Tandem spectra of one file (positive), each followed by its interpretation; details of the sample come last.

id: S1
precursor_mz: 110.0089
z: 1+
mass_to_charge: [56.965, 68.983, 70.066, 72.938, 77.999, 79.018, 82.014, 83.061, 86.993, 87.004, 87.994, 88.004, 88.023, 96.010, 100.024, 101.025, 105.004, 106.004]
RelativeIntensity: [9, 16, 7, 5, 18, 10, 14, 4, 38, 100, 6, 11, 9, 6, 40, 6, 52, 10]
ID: Probably not a sample metabolite as such: magnesium adduct ion, MgC3H4NO2+. Estimated probability 0.94. tR 167 s.

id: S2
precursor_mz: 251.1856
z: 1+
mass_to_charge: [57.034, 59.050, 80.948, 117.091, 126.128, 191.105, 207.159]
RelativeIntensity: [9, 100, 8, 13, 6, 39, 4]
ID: Tentatively Tetrapropylene glycol, CC(O)COC(C)COC(C)COC(C)CO (C12H26O5, [M+H]+). Likely class: Organooxygen compounds. Estimated probability 0.51. tR 167 s.
Structure candidates for C12H26O5 [M+H]+, most likely first: Tetrapropylene glycol, CC(O)COC(C)COC(C)COC(C)CO, p=0.51 | CC(O)COC(C)COCC(C)OCC(C)O, p=0.05 | 1-[2-[2-(2-hydroxypropoxy)propoxy]propoxy]propan-2-ol, CC(O)COCC(C)OCC(C)OCC(C)O, p=0.05 | CC(O)COCC(C)OC(C)COCC(C)O, p=0.05 | something else, p=0.34

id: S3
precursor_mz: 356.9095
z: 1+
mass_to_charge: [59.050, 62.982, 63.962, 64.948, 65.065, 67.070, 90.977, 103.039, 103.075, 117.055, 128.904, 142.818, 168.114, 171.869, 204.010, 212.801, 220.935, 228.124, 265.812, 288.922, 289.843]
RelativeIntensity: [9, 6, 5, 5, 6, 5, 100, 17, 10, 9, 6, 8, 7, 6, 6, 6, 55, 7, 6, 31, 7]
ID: By mass alone: 117.055 C5H9O3+, 103.075 C5H11O2+, 103.039 C4H7O3+, 59.050 C3H7O+. No confident formula. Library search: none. tR 168 s.

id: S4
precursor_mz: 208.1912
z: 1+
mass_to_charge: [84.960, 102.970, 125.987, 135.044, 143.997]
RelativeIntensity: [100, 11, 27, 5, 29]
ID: Tentative composition C10H26NO3+. The call may need more than this one scan. Some main peaks are unassigned, so the spectrum may be mixed. tR 171 s.

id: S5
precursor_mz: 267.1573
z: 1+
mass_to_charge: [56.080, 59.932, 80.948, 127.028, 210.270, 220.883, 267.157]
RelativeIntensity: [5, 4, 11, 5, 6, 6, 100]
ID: Tentative composition C13H24NaO4+. Another ion of the same compound would help confirm this. tR 171 s.

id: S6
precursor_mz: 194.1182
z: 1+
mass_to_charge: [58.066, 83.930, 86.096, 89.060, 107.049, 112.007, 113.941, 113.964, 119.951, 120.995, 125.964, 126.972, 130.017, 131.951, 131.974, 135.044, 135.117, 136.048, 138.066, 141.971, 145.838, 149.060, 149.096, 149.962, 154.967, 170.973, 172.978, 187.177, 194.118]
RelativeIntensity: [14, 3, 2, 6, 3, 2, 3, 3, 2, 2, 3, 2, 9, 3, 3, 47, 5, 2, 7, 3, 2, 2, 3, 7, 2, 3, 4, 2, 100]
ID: Precursor loses C3H9N to 135.044. Fragment formulas: 135.117 C10H15+, 135.044 C8H7O2+, 107.049 C7H7O+, 58.066 C3H8N+. Tentative composition C11H16NO2+. Estimated probability 0.62. tR 175 s.
Structure candidates, most likely first: (3-carboxyphenyl)methyl-trimethylazanium, C[N+](C)(C)Cc1cccc(C(=O)O)c1 as [M]+, p=0.34 | (4-carboxyphenyl)methyl-trimethylazanium, C[N+](C)(C)Cc1ccc(C(=O)O)cc1 as [M]+, p=0.12 | 1,3-Benzodioxolylbutanamine, CCC(N)Cc1ccc2c(c1)OCO2 as [M+H]+, p=0.05 | something else, p=0.49

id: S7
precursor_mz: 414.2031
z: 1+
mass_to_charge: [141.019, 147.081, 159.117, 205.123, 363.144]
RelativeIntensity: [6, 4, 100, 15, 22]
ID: Tentative composition C22H28N3O5+. Estimated probability 0.51. tR 176 s.

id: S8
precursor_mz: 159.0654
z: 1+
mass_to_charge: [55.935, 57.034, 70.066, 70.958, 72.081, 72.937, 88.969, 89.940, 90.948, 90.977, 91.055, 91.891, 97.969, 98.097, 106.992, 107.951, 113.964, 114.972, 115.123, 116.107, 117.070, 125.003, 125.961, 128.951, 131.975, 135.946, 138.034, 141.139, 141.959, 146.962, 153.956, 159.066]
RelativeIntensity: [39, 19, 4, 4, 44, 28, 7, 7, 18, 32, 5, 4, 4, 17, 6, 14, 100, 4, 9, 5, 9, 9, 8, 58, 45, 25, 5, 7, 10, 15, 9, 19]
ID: Composition C7H11O4+; not identified further. A better scan would help confirm this. Some main peaks are unassigned, so the spectrum may be mixed. tR 177 s.

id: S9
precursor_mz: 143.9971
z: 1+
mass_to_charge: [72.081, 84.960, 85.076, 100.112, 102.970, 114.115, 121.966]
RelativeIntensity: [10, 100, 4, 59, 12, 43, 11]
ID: No confident formula. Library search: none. tR 179 s.

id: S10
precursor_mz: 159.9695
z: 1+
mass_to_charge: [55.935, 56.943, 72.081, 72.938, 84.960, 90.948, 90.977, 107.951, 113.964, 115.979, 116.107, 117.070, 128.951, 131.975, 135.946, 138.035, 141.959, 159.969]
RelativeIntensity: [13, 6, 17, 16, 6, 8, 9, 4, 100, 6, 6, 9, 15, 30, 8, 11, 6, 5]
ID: Likely inorganic or metal-containing ion. Estimated probability 0.80. tR 179 s.

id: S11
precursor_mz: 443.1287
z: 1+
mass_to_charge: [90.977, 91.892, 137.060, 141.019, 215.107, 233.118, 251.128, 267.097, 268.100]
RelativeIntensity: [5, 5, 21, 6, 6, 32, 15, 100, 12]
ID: Precursor loses C6H8O6 to 267.097. By mass alone: 141.019 C6H5O4+, 137.060 C8H9O2+. No confident formula. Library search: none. tR 180 s.

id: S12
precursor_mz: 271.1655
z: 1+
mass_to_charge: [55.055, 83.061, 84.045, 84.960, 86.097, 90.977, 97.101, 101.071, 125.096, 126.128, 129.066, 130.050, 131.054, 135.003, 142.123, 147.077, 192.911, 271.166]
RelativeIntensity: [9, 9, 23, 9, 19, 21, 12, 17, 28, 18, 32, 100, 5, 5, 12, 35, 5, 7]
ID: Precursor loses C5H7NO3 to 142.123. Peaks explained: 147.077 C5H11N2O3+, 130.050 C5H8NO3+, 129.066 C5H9N2O2+, 125.096 C8H13O+, 86.097 C5H12N+, 84.045 C4H6NO+. Probably FA 8:1 amide of glutamine, C13H22N2O4, as [M+H]+. Estimated probability 0.74. tR 181 s.

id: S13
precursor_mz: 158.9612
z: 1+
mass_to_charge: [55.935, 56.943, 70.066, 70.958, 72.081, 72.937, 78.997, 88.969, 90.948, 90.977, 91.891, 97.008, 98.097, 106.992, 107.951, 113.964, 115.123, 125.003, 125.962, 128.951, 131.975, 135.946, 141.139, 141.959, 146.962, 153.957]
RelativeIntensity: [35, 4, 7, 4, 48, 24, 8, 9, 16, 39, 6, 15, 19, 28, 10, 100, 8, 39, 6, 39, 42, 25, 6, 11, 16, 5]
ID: Likely inorganic or metal-containing ion. Estimated probability 0.80. tR 182 s.

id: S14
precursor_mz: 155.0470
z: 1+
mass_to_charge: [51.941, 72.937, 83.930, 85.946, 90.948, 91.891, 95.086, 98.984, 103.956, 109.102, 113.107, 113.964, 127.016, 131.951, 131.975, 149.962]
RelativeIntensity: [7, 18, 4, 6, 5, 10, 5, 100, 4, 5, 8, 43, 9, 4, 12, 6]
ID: Precursor loses C4H8 to 98.984. Fragment formulas: 127.016 C2H8O4P+, 98.984 H4O4P+. [M+H]+ of C4H11O4P, probably Diethyl hydrogen phosphate, CCOP(=O)(O)OCC. Likely class: Organic phosphoric acids and derivatives. Estimated probability 0.90. tR 185 s.
Structure candidates for C4H11O4P [M+H]+, most likely first: Diethyl hydrogen phosphate, CCOP(=O)(O)OCC, p=0.90 | something else, p=0.10

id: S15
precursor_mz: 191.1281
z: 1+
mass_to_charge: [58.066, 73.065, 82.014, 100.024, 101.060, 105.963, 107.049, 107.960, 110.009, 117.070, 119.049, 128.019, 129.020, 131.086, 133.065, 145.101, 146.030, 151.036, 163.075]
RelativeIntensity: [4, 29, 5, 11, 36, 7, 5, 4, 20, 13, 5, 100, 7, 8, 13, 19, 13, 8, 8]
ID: Ion C9H19O4+, likely [M+H]+ of C9H18O4; structure open. Some main peaks are unassigned, so the spectrum may be mixed. tR 185 s.

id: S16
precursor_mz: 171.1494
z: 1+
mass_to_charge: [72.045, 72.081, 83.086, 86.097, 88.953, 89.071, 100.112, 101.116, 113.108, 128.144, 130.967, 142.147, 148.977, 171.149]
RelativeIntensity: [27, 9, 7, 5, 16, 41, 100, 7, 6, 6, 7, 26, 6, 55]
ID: Peaks explained: 100.112 C6H14N+, 89.071 C3H9N2O+, 72.081 C4H10N+, 72.045 C3H6NO+. Ion C9H19N2O+, likely [M+H]+ of C9H18N2O; structure open. Estimated probability 0.82. tR 186 s.

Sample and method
Organism or sample type: Homo sapiens
MS platform: Q Exactive
Material: serum
Data set: U19 T1000 Serum Untargeted Metabolomics
